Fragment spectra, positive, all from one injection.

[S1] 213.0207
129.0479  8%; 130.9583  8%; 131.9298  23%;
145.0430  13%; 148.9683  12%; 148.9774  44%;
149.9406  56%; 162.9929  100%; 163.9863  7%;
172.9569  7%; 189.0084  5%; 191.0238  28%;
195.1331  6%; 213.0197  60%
Likely metal adduct ion. Elutes at 550 s.

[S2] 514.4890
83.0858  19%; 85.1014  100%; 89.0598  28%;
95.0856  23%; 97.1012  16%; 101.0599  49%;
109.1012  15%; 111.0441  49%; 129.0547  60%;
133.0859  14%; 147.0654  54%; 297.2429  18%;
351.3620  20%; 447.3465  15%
Unassigned. Elutes at 581 s.

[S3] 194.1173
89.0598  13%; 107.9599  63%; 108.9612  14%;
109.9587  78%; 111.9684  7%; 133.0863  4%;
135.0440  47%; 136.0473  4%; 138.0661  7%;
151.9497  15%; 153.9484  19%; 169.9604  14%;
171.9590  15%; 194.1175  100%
Composition C11H16NO2+; not identified further. Some main peaks are unassigned, so the spectrum may be mixed. Elutes at 544 s.

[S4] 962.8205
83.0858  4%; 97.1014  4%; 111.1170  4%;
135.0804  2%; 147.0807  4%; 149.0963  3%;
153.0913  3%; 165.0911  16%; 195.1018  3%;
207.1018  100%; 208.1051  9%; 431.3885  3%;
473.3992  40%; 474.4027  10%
Likely alpha-TOCHOPHERYL ACETATE, CC(=O)Oc1c(C)c(C)c2c(c1C)CCC(C)(CCCC(C)CCCC(C)CCCC(C)C)O2 or a close isomer (C31H52O3, [2M+NH4]+). Another ion of the same compound would help confirm this. Elutes at 578 s.
Peak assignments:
97.1014 C7H13+
165.0911 C10H13O2+
207.1018 C12H15O3+
473.3992 C31H53O3+

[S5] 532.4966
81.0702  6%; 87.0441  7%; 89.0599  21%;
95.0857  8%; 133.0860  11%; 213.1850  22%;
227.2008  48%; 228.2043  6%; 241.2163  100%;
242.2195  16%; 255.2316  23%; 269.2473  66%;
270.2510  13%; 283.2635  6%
Tentative composition C31H66NO5+. This spectrum alone may not be enough to confirm it. Elutes at 578 s.
Peak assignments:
81.0702 C6H9+
87.0441 C4H7O2+
95.0857 C7H11+
213.1850 C13H25O2+
227.2008 C14H27O2+
241.2163 C15H29O2+
255.2316 C16H31O2+
269.2473 C17H33O2+
283.2635 C18H35O2+
Possible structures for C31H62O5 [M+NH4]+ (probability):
2-[2-(2-tridecoxyethoxy)ethoxy]ethyl dodecanoate, CCCCCCCCCCCCCOCCOCCOCCOC(=O)CCCCCCCCCCC (0.16)
none of these (0.84)

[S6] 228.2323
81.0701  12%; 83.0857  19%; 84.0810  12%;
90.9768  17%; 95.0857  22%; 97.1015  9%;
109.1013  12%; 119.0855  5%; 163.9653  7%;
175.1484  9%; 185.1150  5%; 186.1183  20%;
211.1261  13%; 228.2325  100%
Tentative composition C14H30NO+. Elutes at 568 s.

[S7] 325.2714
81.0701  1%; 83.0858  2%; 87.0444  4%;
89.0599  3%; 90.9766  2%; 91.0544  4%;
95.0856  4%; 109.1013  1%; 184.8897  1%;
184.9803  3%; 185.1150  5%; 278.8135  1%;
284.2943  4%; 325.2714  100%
No confident match or formula. Elutes at 568 s.

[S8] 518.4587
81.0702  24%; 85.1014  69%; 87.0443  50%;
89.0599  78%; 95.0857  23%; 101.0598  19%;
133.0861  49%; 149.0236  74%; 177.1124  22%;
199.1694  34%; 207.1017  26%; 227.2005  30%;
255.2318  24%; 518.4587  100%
Unassigned. Elutes at 578 s.

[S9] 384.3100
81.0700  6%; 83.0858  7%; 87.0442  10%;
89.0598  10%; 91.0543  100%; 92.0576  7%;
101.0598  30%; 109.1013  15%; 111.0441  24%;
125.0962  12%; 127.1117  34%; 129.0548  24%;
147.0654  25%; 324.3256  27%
Tentative composition C22H42NO4+. Another ion of the same compound would help confirm this. Elutes at 566 s.
Peak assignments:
81.0700 C6H9+
83.0858 C6H11+
87.0442 C4H7O2+
91.0543 C7H7+
101.0598 C5H9O2+
109.1013 C8H13+
111.0441 C6H7O2+
125.0962 C8H13O+
127.1117 C8H15O+
129.0548 C6H9O3+
147.0654 C6H11O4+

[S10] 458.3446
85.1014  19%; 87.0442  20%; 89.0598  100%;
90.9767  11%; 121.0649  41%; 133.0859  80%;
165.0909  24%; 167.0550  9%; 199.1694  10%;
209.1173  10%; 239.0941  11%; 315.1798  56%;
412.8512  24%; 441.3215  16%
[M+NH4]+ of C25H44O6; a weak lead is CCCCCCCCCc1ccc(OCCOCCOCCOCCOCCO)cc1 or something close to it. Likely class: Benzene and substituted derivatives. Elutes at 545 s.
Peak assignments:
85.1014 C6H13+
87.0442 C4H7O2+
121.0649 C8H9O+
165.0909 C10H13O2+
167.0550 C5H11O6+
199.1694 C12H23O2+
209.1173 C12H17O3+
315.1798 C16H27O6+
441.3215 C25H45O6+ (NH3 lost)
Possible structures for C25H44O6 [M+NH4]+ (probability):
CCCCCCC(C)(C)c1ccc(OCCOCCOCCOCCOCCO)cc1 (0.28)
CCCCCCCCCc1ccc(OCCOCCOCCOCCOCCO)cc1 (0.14)
none of these (0.58)

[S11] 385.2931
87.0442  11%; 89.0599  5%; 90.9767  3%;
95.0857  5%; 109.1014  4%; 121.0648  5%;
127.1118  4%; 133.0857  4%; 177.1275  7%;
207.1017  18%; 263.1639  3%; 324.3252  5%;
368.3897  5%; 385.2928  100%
Composition C20H42NaO5+; not identified further. Another ion of the same compound would help confirm this. Elutes at 551 s.
Peak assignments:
87.0442 C4H7O2+
95.0857 C7H11+
109.1014 C8H13+
121.0648 C8H9O+
127.1118 C8H15O+
177.1275 C12H17O+
385.2928 C20H42NaO5+ (precursor)

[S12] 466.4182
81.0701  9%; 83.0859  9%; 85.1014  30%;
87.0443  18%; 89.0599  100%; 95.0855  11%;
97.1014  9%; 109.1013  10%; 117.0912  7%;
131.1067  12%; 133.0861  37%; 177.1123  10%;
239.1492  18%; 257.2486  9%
Unknown. Elutes at 575 s.

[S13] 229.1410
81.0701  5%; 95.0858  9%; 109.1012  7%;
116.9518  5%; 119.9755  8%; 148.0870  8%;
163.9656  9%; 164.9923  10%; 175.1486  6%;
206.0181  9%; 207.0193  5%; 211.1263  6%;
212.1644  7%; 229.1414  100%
Unknown. Elutes at 553 s.

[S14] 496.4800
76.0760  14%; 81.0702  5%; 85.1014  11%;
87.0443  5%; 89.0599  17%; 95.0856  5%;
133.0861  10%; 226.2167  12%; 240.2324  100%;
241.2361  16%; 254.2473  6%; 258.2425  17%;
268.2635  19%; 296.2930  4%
Not annotated. Elutes at 579 s.

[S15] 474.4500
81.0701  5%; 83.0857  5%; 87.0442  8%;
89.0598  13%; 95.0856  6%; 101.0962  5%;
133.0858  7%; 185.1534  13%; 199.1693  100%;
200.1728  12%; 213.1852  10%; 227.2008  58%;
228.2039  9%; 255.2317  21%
Formula candidates: C28H60NO4+ (78% of fragment height). Elutes at 565 s.

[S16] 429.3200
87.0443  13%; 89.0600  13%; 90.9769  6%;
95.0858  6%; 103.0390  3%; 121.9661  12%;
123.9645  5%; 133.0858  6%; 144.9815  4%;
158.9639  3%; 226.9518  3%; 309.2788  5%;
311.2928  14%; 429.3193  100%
[M+Na]+ of C22H46O6; a weak lead is Laureth-5, CCCCCCCCCCCCOCCOCCOCCOCCOCCO or something close to it. Another ion of the same compound would help confirm this. Elutes at 551 s.
Peak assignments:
87.0443 C4H7O2+
95.0858 C7H11+
103.0390 C4H7O3+
311.2928 C20H39O2+
429.3193 C22H46NaO6+ (precursor)

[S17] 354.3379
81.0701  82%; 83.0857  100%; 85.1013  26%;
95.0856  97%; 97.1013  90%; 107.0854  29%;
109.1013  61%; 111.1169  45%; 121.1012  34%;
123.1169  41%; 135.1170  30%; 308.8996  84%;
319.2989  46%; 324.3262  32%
Likely formula C22H43NO2 ([M+H]+, ion C22H44NO2+). Elutes at 570 s.
Peak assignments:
81.0701 C6H9+
83.0857 C6H11+
85.1013 C6H13+
95.0856 C7H11+
97.1013 C7H13+
107.0854 C8H11+
109.1013 C8H13+
111.1169 C8H15+
121.1012 C9H13+
123.1169 C9H15+
135.1170 C10H15+
319.2989 C22H39O+ (H2O + NH3 lost)
324.3262 C21H42NO+ (CH2O lost)

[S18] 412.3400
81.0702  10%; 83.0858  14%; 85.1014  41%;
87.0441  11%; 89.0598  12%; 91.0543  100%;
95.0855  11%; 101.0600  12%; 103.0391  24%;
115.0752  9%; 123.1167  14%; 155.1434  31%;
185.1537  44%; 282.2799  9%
Tentative composition C24H46NO4+. Another ion of the same compound would help confirm this. Elutes at 581 s.
Peak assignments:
81.0702 C6H9+
83.0858 C6H11+
85.1014 C6H13+
87.0441 C4H7O2+
91.0543 C7H7+
95.0855 C7H11+
101.0600 C5H9O2+
103.0391 C4H7O3+
115.0752 C6H11O2+
123.1167 C9H15+
155.1434 C10H19O+
185.1537 C11H21O2+
282.2799 C18H36NO+

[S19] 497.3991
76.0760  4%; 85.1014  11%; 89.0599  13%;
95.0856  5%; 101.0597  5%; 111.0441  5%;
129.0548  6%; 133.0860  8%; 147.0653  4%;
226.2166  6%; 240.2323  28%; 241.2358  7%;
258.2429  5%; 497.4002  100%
Unassigned. Elutes at 580 s.

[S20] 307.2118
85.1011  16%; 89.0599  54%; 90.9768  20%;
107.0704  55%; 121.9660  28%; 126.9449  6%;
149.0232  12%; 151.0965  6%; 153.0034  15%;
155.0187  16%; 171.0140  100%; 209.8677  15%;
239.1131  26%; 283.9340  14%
No confident match or formula. Elutes at 557 s.

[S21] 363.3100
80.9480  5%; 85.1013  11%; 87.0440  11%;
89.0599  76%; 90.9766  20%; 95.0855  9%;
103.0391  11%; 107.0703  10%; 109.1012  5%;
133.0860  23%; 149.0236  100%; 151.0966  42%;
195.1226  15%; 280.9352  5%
Likely formula C20H42O5 ([M+H]+, ion C20H43O5+). Likely class: Organooxygen compounds. Elutes at 553 s.
Peak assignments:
85.1013 C6H13+
87.0440 C4H7O2+
95.0855 C7H11+
103.0391 C4H7O3+
107.0703 C4H11O3+
109.1012 C8H13+
151.0966 C6H15O4+
195.1226 C8H19O5+
Possible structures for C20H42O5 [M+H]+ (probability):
3,6,9,12-Tetraoxatetracosan-1-ol, CCCCCCCCCCCCOCCOCCOCCOCCO (0.21)
2-[2-[2-[2-(3-methylundecoxy)ethoxy]ethoxy]ethoxy]ethanol, CCCCCCCCC(C)CCOCCOCCOCCOCCO (0.05)
none of these (0.74)

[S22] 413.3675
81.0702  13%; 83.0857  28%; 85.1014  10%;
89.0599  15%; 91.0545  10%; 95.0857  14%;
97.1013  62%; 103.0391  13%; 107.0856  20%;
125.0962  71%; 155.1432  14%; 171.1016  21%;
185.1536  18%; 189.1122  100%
Unassigned. Elutes at 566 s.

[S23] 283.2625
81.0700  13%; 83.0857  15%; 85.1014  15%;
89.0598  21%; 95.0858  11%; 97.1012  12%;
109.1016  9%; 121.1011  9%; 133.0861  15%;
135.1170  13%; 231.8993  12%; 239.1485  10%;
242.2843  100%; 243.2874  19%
Likely formula C18H34O2 ([M+H]+, ion C18H35O2+). Some main peaks are unassigned, so the spectrum may be mixed. Elutes at 545 s.

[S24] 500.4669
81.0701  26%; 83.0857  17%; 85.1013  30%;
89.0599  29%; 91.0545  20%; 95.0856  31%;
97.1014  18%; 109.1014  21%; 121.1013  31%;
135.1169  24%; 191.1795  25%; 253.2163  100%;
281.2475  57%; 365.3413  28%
Formula candidates: C30H62NO4+ (79% of fragment height). Elutes at 580 s.

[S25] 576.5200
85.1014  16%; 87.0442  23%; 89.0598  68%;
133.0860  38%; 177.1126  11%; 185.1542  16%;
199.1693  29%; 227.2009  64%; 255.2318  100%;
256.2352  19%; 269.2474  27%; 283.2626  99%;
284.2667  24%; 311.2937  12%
No annotation. Elutes at 582 s.

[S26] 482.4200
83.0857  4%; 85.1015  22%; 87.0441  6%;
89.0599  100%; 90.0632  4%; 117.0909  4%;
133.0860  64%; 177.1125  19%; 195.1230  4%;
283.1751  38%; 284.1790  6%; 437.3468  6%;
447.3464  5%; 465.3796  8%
Not annotated. Elutes at 554 s.

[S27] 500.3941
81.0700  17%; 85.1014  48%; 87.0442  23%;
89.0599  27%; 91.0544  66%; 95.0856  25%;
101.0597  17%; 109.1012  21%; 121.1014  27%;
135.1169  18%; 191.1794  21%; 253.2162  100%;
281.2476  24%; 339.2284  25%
Tentative composition C28H54NO6+. This spectrum alone may not be enough to confirm it. Elutes at 577 s.
Peak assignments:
81.0700 C6H9+
85.1014 C6H13+
87.0442 C4H7O2+
91.0544 C7H7+
95.0856 C7H11+
101.0597 C5H9O2+
109.1012 C8H13+
121.1014 C9H13+
135.1169 C10H15+
191.1794 C14H23+
253.2162 C16H29O2+
281.2476 C18H33O2+

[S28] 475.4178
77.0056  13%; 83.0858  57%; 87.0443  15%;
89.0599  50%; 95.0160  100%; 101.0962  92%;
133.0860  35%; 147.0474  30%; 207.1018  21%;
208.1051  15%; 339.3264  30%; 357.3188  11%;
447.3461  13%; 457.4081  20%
Precursor loses H2O to 457.4081. Elutes at 581 s.

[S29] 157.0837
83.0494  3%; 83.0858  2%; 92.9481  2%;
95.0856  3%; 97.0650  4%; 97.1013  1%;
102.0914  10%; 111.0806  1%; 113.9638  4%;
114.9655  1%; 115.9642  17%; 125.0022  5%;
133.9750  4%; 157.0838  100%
Tentative composition C6H14NaO3+. This spectrum alone may not be enough to confirm it. Elutes at 559 s.

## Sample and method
Mass spectrometer: Q Exactive
Study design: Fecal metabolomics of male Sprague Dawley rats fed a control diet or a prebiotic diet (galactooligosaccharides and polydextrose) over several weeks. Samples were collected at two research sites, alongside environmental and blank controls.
Run type: blank
Dataset: ONR RatStudy
Keywords: Sleep Deprivation
